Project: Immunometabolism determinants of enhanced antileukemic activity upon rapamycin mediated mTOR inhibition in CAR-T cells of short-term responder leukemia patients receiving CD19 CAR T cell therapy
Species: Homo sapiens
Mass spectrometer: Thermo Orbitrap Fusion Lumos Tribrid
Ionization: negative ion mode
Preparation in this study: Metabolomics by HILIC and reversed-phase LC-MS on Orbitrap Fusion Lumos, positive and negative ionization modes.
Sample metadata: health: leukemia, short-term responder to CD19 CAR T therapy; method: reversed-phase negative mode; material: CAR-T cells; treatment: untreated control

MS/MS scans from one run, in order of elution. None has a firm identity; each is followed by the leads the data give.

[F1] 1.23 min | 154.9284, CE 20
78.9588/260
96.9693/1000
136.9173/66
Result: Likely inorganic or metal-containing ion. Estimated probability 0.80.

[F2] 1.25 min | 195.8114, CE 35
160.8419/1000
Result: Likely inorganic or metal-containing ion. Estimated probability 0.80.

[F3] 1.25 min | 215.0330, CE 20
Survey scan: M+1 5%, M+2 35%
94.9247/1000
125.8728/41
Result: Likely inorganic or metal-containing ion. Estimated probability 0.80.

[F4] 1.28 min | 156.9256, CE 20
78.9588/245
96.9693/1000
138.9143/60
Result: Likely inorganic or metal-containing ion. Estimated probability 0.80.

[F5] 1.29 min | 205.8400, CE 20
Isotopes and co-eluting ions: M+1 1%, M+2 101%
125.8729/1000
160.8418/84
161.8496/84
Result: Likely inorganic or metal-containing ion. Estimated probability 0.80.

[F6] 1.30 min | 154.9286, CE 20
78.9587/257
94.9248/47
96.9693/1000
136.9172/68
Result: Likely inorganic or metal-containing ion. Estimated probability 0.80.

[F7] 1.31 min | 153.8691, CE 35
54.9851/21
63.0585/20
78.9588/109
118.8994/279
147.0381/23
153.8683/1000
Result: Likely inorganic or metal-containing ion. Estimated probability 0.65.

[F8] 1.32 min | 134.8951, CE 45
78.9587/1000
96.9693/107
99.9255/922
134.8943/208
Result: Likely inorganic or metal-containing ion. Estimated probability 0.80.

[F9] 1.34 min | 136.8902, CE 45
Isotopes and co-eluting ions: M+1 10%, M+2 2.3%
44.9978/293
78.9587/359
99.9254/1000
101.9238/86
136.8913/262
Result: Likely inorganic or metal-containing ion. Estimated probability 0.80.

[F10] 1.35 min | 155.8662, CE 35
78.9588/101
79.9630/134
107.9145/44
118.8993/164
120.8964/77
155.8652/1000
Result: Likely inorganic or metal-containing ion. Estimated probability 0.80.

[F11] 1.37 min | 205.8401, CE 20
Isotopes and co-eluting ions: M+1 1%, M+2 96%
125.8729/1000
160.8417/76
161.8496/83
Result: Likely inorganic or metal-containing ion. Estimated probability 0.80.

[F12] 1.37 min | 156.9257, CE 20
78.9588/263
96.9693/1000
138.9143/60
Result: Likely inorganic or metal-containing ion. Estimated probability 0.80.

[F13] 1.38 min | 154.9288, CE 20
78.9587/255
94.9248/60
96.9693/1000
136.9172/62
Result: Likely inorganic or metal-containing ion. Estimated probability 0.80.

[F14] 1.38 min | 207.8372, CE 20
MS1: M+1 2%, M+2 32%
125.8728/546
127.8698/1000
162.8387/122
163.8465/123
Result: Likely inorganic or metal-containing ion. Estimated probability 0.80.

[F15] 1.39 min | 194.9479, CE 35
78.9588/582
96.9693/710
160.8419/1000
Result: Likely inorganic or metal-containing ion. Estimated probability 0.80.

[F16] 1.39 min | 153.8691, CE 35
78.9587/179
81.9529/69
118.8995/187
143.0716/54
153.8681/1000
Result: Likely inorganic or metal-containing ion. Estimated probability 0.80.

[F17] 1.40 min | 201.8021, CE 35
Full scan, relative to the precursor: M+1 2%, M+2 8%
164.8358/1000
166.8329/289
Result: Likely inorganic or metal-containing ion. A better scan would help confirm this. Estimated probability 0.78.

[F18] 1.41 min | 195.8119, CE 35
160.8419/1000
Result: Likely inorganic or metal-containing ion. Estimated probability 0.80.

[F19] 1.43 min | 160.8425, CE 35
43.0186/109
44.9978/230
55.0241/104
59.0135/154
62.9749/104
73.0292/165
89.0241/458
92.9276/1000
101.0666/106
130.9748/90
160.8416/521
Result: Likely inorganic or metal-containing ion. A better scan would help confirm this. Estimated probability 0.78.

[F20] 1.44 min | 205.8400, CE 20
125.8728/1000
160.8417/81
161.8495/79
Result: Likely inorganic or metal-containing ion. Estimated probability 0.80.

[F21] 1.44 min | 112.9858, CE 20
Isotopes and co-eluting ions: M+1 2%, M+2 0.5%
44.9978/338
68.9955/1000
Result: [M-H]- of C2HF3O2, probably Trifluoroacetic acid, O=C(O)C(F)(F)F. Likely class: Carboxylic acids and derivatives. Estimated probability 0.81.
Ranked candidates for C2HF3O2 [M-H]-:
  Trifluoroacetic acid, O=C(O)C(F)(F)F, p=0.81
  not listed, p=0.19
Peak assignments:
  68.9955 = CF3-

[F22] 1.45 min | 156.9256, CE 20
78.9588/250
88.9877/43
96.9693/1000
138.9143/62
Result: Likely inorganic or metal-containing ion. Estimated probability 0.80.

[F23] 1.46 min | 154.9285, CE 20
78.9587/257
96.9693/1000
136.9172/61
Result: Likely inorganic or metal-containing ion. Estimated probability 0.80.

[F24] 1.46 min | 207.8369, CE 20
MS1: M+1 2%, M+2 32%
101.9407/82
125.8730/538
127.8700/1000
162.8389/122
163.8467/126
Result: Likely inorganic or metal-containing ion. Estimated probability 0.80.

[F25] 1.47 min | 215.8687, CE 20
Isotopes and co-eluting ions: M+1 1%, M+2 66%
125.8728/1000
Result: Likely inorganic or metal-containing ion. Estimated probability 0.80.

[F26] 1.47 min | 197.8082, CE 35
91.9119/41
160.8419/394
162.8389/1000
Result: Likely inorganic or metal-containing ion. Estimated probability 0.80.

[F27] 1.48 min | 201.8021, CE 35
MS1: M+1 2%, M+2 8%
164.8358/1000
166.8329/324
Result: Likely inorganic or metal-containing ion. A better scan would help confirm this. Estimated probability 0.78.

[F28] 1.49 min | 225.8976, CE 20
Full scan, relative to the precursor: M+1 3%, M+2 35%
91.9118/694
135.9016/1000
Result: Likely inorganic or metal-containing ion. Estimated probability 0.80.

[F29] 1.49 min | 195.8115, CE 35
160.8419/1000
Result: Likely inorganic or metal-containing ion. Estimated probability 0.80.
